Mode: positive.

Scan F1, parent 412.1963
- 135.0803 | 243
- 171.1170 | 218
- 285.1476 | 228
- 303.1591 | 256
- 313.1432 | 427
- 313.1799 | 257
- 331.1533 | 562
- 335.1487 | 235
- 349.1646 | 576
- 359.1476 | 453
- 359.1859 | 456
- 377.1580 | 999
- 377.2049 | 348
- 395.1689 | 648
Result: C20H30NO8+; most likely C20H26O8 as [M+NH4]+. No structure assigned. Retention time: 6.4 min.
Peak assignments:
- 349.1646: C19H25O6+ (loss of CH5NO2)
- 335.1487: C18H23O6+ (loss of C2H7NO2)
- 313.1432: C19H21O4+ (loss of CH9NO4)
- 303.1591: C18H23O4+
- 171.1170: C13H15+

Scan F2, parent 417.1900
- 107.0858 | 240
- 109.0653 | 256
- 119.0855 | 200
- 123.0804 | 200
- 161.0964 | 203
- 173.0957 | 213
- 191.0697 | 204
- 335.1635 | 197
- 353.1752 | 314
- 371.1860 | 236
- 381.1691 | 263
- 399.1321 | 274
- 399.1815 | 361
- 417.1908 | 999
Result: C23H29O7+; most likely C23H28O7 as [M+H]+. No structure assigned. Retention time: 6.4 min.
Peak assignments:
- 417.1908: C23H29O7+ precursor
- 399.1815: C23H27O6+ (loss of H2O)
- 371.1860: C22H27O5+ (loss of CH2O2)
- 353.1752: C22H25O4+ (loss of CH2O2 + H2O)
- 191.0697: C11H11O3+
- 173.0957: C12H13O+
- 161.0964: C11H13O+
- 123.0804: C8H11O+
- 119.0855: C9H11+
- 109.0653: C7H9O+
- 107.0858: C8H11+

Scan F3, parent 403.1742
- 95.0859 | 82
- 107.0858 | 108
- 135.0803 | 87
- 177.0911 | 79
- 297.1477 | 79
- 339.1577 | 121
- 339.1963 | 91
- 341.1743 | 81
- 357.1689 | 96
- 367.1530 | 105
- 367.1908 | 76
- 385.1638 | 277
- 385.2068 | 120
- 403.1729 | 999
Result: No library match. Formula: undetermined. Precursor loses H2O to 385.1638, CH2O2 to 357.1689. Small ions: 107.0858 C8H11+, 95.0859 C7H11+. Retention time: 6.5 min.

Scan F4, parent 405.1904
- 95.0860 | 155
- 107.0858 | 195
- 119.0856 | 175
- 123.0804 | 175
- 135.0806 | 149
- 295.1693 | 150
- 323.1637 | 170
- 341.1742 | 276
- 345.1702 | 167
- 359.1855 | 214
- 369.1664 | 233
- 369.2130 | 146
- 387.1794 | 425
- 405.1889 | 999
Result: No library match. Formula: undetermined. Precursor loses CH2O2 to 359.1855, C2H4O2 to 345.1702. Small ions: 123.0804 C8H11O+, 119.0856 C9H11+, 107.0858 C8H11+, 95.0860 C7H11+. Retention time: 6.7 min.

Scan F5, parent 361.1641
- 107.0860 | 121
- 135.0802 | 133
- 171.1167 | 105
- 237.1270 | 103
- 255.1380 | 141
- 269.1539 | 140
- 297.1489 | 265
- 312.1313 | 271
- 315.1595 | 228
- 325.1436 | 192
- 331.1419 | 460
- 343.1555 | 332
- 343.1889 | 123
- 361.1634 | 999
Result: C20H25O6+; most likely C20H24O6 as [M+H]+. No structure assigned. Retention time: 6.5 min.
Peak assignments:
- 361.1634: C20H25O6+ precursor
- 343.1555: C20H23O5+ (loss of H2O)
- 325.1436: C20H21O4+ (loss of 2 H2O)
- 315.1595: C19H23O4+ (loss of CH2O2)
- 297.1489: C19H21O3+ (loss of CH2O2 + H2O)
- 269.1539: C18H21O2+ (loss of C2H4O4)
- 255.1380: C17H19O2+
- 237.1270: C17H17O+
- 171.1167: C13H15+
- 107.0860: C8H11+
Structure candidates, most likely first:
- 7% Quassinol, CC1=C(O)C2OC3(O)C(=O)CC(C)C4CC5OC(=O)C=C1C5(C)C2C43C as [M+H]+
- 4% Shinjulactone A, C=C1C(O)C2(O)OCC34C(CC5C(C)=CC(O)C(O)C5(C)C23)OC(=O)CC14 as [M+H-H2O]+
- 89% something else

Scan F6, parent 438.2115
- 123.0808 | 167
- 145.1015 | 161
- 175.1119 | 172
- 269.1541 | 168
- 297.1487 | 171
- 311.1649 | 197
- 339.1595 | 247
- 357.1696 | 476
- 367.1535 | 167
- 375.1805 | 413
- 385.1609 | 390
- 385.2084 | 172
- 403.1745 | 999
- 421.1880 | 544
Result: C22H32NO8+; most likely C22H28O8 as [M+NH4]+. No structure assigned. Retention time: 6.5 min.
Peak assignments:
- 375.1805: C21H27O6+ (loss of CH5NO2)
- 357.1696: C21H25O5+ (loss of CH7NO3)
- 339.1595: C21H23O4+ (loss of CH9NO4)
- 311.1649: C20H23O3+
- 297.1487: C19H21O3+
- 269.1541: C18H21O2+
- 175.1119: C12H15O+
- 145.1015: C11H13+
- 123.0808: C8H11O+

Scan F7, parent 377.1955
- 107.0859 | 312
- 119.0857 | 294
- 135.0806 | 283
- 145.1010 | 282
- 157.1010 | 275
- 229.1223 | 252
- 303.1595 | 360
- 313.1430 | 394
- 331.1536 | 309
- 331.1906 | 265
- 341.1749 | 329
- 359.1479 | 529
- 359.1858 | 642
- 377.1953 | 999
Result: C21H29O6+; most likely C21H28O6 as [M+H]+. No structure assigned. Retention time: 6.6 min.
Peak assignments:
- 377.1953: C21H29O6+ precursor
- 359.1858: C21H27O5+ (loss of H2O)
- 341.1749: C21H25O4+ (loss of 2 H2O)
- 331.1906: C20H27O4+ (loss of CH2O2)
- 331.1536: C19H23O5+ (loss of C2H6O)
- 303.1595: C18H23O4+ (loss of C3H6O2)
- 229.1223: C15H17O2+
- 157.1010: C12H13+
- 145.1010: C11H13+
- 119.0857: C9H11+
- 107.0859: C8H11+
Structure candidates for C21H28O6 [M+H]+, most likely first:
- 7% C=C(C)C1CC=C(C(=O)OCC)CC(=O)CC2(C)CC(=O)C(CC(=O)C1)O2
- 3% COC1=C(C)C2CC(=O)OC3CC4C(C)CC(=O)C(O)C4(C)C(C1=O)C32C
- 90% something else

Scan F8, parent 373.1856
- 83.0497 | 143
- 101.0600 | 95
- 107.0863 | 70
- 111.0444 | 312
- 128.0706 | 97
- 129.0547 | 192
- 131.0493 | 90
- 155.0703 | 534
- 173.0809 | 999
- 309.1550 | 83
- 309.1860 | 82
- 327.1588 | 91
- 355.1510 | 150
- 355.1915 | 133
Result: C18H29O8+; most likely C18H28O8 as [M+H]+. No structure assigned. A better scan would help confirm this. Retention time: 6.7 min.
Peak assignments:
- 309.1550: C13H25O8+ (loss of C5H4)
- 173.0809: C8H13O4+
- 155.0703: C8H11O3+
- 131.0493: C9H7O+
- 129.0547: C6H9O3+
- 111.0444: C6H7O2+
- 107.0863: C8H11+
- 101.0600: C5H9O2+
- 83.0497: C5H7O+
Structure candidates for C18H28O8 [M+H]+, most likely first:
- 10% O=C1CCCCC(=O)OCCOC(=O)CCCCC(=O)OCCCCO1 (in silico)
- 90% something else

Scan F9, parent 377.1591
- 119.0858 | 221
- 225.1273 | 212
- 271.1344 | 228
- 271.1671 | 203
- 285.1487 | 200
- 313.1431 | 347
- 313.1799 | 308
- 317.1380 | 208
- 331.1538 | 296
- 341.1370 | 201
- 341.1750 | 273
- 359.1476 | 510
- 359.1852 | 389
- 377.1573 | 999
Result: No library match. Formula: undetermined. Precursor loses CH2O2 to 331.1538, C2H4O2 to 317.1380, CH2O2 + H2O to 313.1431. Small ions: 119.0858 C9H11+. Retention time: 6.4 min.

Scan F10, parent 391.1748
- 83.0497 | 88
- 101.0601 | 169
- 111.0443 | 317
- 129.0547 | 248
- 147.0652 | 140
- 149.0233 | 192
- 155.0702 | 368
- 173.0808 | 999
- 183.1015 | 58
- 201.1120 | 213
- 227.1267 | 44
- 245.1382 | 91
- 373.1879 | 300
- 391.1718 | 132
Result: The ion is C21H27O7+. A better scan would help confirm this. Retention time: 6.7 min.
Peak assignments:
- 391.1718: C21H27O7+ precursor
- 245.1382: C12H21O5+
- 201.1120: C10H17O4+
- 183.1015: C10H15O3+
- 173.0808: C8H13O4+
- 155.0702: C8H11O3+
- 149.0233: C8H5O3+
- 147.0652: C6H11O4+
- 129.0547: C6H9O3+
- 111.0443: C6H7O2+
- 101.0601: C5H9O2+
- 83.0497: C5H7O+

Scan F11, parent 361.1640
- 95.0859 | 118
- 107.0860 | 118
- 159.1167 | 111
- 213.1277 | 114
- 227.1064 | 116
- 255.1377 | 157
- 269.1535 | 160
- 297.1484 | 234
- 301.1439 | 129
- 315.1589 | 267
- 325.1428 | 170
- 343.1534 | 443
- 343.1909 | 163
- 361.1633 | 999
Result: The ion is C20H25O6+. Retention time: 6.7 min.
Peak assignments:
- 361.1633: C20H25O6+ precursor
- 315.1589: C19H23O4+ (loss of CH2O2)
- 301.1439: C18H21O4+ (loss of C2H4O2)
- 297.1484: C19H21O3+ (loss of CH2O2 + H2O)
- 269.1535: C18H21O2+ (loss of C2H4O4)
- 255.1377: C17H19O2+
- 227.1064: C15H15O2+
- 213.1277: C15H17O+
- 159.1167: C12H15+
- 107.0860: C8H11+
- 95.0859: C7H11+

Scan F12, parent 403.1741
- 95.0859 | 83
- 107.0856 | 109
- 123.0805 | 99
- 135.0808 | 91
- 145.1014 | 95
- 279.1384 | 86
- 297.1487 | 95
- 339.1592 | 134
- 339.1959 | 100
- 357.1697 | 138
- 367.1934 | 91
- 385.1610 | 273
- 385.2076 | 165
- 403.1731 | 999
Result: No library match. Formula: undetermined. Precursor loses CH2O2 to 357.1697, CH2O2 + H2O to 339.1592. Small ions: 145.1014 C11H13+, 123.0805 C8H11O+, 107.0856 C8H11+, 95.0859 C7H11+. Retention time: 6.6 min.

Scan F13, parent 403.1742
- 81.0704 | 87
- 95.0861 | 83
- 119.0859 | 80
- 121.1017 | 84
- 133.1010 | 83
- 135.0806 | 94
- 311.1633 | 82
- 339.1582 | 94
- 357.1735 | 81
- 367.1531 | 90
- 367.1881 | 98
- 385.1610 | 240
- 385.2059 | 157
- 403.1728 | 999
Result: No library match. Formula: undetermined. Precursor loses 2 H2O to 367.1531, CH2O2 + H2O to 339.1582. Small ions: 133.1010 C10H13+, 121.1017 C9H13+, 119.0859 C9H11+, 95.0861 C7H11+, 81.0704 C6H9+. Retention time: 6.7 min.

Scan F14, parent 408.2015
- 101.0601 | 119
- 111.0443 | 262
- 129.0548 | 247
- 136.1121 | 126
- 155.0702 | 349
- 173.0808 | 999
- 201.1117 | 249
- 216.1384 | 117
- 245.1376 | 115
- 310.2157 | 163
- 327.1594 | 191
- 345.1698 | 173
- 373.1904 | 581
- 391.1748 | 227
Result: C21H30NO7+; most likely C21H26O7 as [M+NH4]+. No structure assigned. Retention time: 6.7 min.
Peak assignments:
- 391.1748: C21H27O7+ (loss of NH3)
- 345.1698: C20H25O5+ (loss of CH5NO2)
- 327.1594: C20H23O4+ (loss of CH7NO3)
- 216.1384: C14H18NO+
- 201.1117: C10H17O4+
- 173.0808: C8H13O4+
- 155.0702: C8H11O3+
- 129.0548: C6H9O3+
- 111.0443: C6H7O2+
- 101.0601: C5H9O2+

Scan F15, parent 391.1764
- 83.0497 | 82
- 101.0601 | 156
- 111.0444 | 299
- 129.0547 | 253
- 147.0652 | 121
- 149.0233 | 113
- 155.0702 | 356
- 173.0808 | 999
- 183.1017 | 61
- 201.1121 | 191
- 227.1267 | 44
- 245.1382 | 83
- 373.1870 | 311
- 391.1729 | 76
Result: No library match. Formula: undetermined. Small ions: 155.0702 C8H11O3+, 149.0233 C8H5O3+, 129.0547 C6H9O3+, 111.0444 C6H7O2+, 101.0601 C5H9O2+, 83.0497 C5H7O+. Retention time: 6.7 min.

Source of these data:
Source given for the study: environmental samples
Mass spectrometer: Q Exactive
Preparation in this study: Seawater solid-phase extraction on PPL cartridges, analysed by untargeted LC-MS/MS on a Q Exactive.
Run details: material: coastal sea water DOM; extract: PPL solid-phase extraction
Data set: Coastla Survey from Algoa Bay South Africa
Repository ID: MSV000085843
